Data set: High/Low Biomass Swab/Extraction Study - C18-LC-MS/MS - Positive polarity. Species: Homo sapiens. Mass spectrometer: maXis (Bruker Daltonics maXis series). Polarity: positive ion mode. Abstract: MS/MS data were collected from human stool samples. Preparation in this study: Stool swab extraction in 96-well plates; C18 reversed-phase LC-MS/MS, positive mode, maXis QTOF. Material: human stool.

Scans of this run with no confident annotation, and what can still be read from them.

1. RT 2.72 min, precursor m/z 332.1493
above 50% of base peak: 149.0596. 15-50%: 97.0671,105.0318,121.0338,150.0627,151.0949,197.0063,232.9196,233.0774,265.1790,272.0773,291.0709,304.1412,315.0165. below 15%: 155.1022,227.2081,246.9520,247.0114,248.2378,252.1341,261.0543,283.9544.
Tentative composition C18H22NO5+. Some main peaks are unassigned, so the spectrum may be mixed.

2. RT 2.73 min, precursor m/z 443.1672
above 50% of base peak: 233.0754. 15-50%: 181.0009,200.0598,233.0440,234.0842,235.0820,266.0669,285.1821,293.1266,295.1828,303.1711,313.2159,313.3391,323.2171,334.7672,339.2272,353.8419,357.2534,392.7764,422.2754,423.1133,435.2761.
Tentative composition C22H28NaO8+. Another ion of the same compound would help confirm this. Some main peaks are unassigned, so the spectrum may be mixed.

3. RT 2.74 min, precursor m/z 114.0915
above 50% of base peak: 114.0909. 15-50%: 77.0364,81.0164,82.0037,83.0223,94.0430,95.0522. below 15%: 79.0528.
Tentative composition C6H12NO+.
